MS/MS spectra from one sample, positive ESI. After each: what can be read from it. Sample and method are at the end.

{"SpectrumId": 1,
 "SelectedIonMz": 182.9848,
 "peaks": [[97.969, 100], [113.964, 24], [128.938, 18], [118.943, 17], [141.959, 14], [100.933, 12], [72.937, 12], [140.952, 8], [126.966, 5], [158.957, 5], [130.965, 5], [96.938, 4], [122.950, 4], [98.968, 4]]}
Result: Reads as inorganic or metal-containing ion. tR 745 s.

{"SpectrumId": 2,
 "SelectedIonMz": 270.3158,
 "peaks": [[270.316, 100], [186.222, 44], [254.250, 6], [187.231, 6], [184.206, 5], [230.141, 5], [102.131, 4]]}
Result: Ion formula C18H40N+; adduct and structure open. Likely class: Organonitrogen compounds. A better scan would help confirm this. tR 627 s.
Peaks: m/z 270.316 C18H40N+ precursor; m/z 186.222 C12H28N+ (loss of C6H12); m/z 184.206 C12H26N+ (loss of C6H14)

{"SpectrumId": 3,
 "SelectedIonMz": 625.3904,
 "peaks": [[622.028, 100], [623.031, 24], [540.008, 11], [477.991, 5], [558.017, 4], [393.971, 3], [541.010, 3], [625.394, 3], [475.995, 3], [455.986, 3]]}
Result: Tentative composition C32H58NaO10+. This ion alone may not settle the call. Much of the strong signal is not assigned to this ion. tR 410 s.

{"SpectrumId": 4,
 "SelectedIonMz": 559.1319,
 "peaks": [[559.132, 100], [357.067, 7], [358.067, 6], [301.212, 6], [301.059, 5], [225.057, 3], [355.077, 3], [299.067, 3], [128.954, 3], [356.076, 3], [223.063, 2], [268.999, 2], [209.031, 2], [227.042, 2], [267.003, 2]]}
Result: Reads as siloxane background ion. A better scan would help confirm this. tR 494 s.

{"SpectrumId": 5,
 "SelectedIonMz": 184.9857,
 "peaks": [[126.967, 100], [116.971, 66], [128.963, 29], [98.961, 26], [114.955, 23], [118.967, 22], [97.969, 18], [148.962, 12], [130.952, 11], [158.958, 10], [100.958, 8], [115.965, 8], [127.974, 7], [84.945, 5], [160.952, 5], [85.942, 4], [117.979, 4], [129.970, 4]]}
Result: Reads as inorganic or metal-containing ion. tR 734 s.

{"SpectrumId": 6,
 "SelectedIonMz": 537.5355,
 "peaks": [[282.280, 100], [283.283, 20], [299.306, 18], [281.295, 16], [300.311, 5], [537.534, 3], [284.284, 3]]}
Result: [M+H]+ of C34H68N2O2; a weak lead is N-[2-(hexadecanoylamino)ethyl]hexadecanamide, CCCCCCCCCCCCCCCC(=O)NCCNC(=O)CCCCCCCCCCCCCCC or something close to it. Likely class: Fatty Acyls. tR 679 s.
Peaks: m/z 537.534 C34H69N2O2+ precursor; m/z 299.306 C18H39N2O+; m/z 282.280 C18H36NO+; m/z 281.295 C18H37N2+
Chance of each structure for C34H68N2O2 [M+H]+: N-[2-(hexadecanoylamino)ethyl]hexadecanamide, CCCCCCCCCCCCCCCC(=O)NCCNC(=O)CCCCCCCCCCCCCCC, p=0.68; none of these, p=0.32

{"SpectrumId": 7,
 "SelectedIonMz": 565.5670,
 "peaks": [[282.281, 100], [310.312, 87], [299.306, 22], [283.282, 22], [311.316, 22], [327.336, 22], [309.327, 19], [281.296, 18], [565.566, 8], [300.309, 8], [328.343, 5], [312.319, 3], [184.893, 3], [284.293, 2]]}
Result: Ion formula C36H73N2O2+; adduct and structure open. Likely class: Fatty Acyls. tR 564 s.
Peaks: m/z 565.566 C36H73N2O2+ precursor; m/z 327.336 C20H43N2O+; m/z 310.312 C20H40NO+; m/z 309.327 C20H41N2+; m/z 299.306 C18H39N2O+; m/z 281.296 C18H37N2+

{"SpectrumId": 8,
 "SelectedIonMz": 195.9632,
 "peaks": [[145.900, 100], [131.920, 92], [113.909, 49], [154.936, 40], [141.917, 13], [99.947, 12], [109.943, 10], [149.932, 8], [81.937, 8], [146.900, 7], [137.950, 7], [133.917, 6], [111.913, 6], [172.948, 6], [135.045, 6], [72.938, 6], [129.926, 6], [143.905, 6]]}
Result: Reads as inorganic or metal-containing ion. tR 738 s.

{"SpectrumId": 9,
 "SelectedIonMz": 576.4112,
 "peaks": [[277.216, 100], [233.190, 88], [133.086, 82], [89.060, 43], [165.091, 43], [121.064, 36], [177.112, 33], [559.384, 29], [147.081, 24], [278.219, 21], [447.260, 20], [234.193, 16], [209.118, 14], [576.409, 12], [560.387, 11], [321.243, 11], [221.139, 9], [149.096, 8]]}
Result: Tentatively Anapoe-X-114, CC(C)(C)CC(C)(C)c1ccc(OCCOCCOCCOCCOCCOCCOCCOCCO)cc1 (C30H54O9, [M+NH4]+). Likely class: Benzene and substituted derivatives. tR 400 s.
Peaks: m/z 576.409 C30H58NO9+ precursor; m/z 559.384 C30H55O9+ (loss of NH3); m/z 447.260 C22H39O9+ (loss of C8H19N); m/z 277.216 C18H29O2+; m/z 233.190 C16H25O+; m/z 221.139 C10H21O5+; m/z 209.118 C12H17O3+; m/z 177.112 C8H17O4+; m/z 165.091 C10H13O2+; m/z 149.096 C10H13O+; m/z 147.081 C10H11O+; m/z 133.086 C6H13O3+; m/z 121.064 C8H9O+; m/z 89.060 C4H9O2+
Chance of each structure for C30H54O9 [M+NH4]+: Anapoe-X-114, CC(C)(C)CC(C)(C)c1ccc(OCCOCCOCCOCCOCCOCCOCCOCCO)cc1, p=0.59; none of these, p=0.41

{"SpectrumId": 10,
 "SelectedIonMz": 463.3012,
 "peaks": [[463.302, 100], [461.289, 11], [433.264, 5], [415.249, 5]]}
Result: Tentative composition C25H44NaO6+. A better scan would help confirm this. tR 416 s.

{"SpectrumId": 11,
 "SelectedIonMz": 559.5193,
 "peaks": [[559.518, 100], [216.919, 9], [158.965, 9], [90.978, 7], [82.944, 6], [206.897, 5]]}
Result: Reads as inorganic or metal-containing ion. tR 640 s.

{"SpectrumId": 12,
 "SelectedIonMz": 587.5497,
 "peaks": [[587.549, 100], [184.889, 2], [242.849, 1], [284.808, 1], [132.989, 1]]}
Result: Ion formula C36H72N2NaO2+; adduct and structure open. This ion alone may not settle the call. tR 568 s.

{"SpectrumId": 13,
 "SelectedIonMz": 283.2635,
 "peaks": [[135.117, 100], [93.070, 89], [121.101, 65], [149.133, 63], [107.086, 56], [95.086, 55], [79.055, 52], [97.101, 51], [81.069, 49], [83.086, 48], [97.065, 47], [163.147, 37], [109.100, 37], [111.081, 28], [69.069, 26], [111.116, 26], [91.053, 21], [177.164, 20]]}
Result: Ion C18H35O2+, likely [M+H]+ of C18H34O2; structure open. Likely class: Fatty Acyls. tR 422 s.
Peaks: m/z 149.133 C11H17+ (loss of C7H18O2); m/z 135.117 C10H15+ (loss of C8H20O2); m/z 121.101 C9H13+ (loss of C9H22O2); m/z 111.116 C8H15+ (loss of C10H20O2); m/z 111.081 C7H11O+ (loss of C11H24O); m/z 109.100 C8H13+ (loss of C10H22O2); m/z 107.086 C8H11+ (loss of C10H24O2); m/z 97.101 C7H13+ (loss of C11H22O2); m/z 97.065 C6H9O+ (loss of C12H26O); m/z 95.086 C7H11+ (loss of C11H24O2); m/z 93.070 C7H9+ (loss of C11H26O2); m/z 91.053 C7H7+ (loss of C11H28O2); m/z 83.086 C6H11+; m/z 81.069 C6H9+; m/z 79.055 C6H7+; m/z 69.069 C5H9+

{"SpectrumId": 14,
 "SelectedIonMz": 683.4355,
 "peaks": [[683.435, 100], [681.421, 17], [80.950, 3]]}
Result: Tentative composition C35H64NaO11+. This ion alone may not settle the call. tR 414 s.

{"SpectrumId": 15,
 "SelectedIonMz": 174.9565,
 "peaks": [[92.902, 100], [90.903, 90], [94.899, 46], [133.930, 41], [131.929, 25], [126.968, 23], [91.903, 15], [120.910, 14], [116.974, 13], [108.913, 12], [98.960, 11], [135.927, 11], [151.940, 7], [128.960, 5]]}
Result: Reads as inorganic or metal-containing ion. tR 734 s.

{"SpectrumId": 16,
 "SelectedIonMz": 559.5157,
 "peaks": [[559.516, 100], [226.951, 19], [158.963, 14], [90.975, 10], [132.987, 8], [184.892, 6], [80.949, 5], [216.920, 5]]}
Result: Reads as inorganic or metal-containing ion. tR 666 s.

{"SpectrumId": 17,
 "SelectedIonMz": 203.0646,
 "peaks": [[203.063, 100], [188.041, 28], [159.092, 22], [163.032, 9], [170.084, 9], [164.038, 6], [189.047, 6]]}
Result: Ion C11H11N2S+, likely [M+H]+ of C11H10N2S; structure open. Likely class: Benzimidazoles. tR 720 s.
Peaks: m/z 203.063 C11H11N2S+ precursor; m/z 188.041 C10H8N2S+•; m/z 170.084 C11H10N2+•; m/z 163.032 C8H7N2S+ (loss of C3H4); m/z 159.092 C10H11N2+ (loss of CS)
Chance of each structure: 1,6-dimethyl-[1,3]thiazolo[3,2-a]benzimidazole, Cc1ccc2c(c1)nc1scc(C)n12 as [M+H]+, p=0.27; 1,4-dimethyl-[1,3]thiazolo[3,2-a]benzimidazol-4-ium, Cc1csc2n1c1ccccc1[n+]2C as [M]+, p=0.15; Cc1ccc2nc3scc(C)n3c2c1 as [M+H]+ (in silico), p=0.10; none of these, p=0.48

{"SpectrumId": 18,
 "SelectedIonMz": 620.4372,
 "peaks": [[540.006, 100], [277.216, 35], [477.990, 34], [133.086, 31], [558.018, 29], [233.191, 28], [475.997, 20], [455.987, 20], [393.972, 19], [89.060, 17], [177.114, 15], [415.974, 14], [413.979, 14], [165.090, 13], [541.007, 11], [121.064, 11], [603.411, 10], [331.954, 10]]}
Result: Ion formula C32H62NO10+; adduct and structure open. A better scan would help confirm this. Much of the strong signal is not assigned to this ion. tR 402 s.

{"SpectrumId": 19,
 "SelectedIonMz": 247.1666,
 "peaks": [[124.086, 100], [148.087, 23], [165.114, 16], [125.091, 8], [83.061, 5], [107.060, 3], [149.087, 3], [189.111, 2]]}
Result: Tentative composition C12H19N6+. tR 727 s.
Peaks: m/z 165.114 C8H13N4+ (loss of C4H6N2); m/z 148.087 C8H10N3+ (loss of C4H9N3); m/z 124.086 C6H10N3+ (loss of C6H9N3); m/z 83.061 C4H7N2+ (loss of C8H12N4)

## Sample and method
Sample origin: Homo sapiens
Mass spectrometer: maXis
Preparation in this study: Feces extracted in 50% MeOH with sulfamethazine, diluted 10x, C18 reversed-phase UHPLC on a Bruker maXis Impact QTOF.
Treatment: with buffer
Clinical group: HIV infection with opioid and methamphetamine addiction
Extract: 50% methanol
Material: feces
Method: C18 RP-UHPLC, Bruker maXis Impact
Data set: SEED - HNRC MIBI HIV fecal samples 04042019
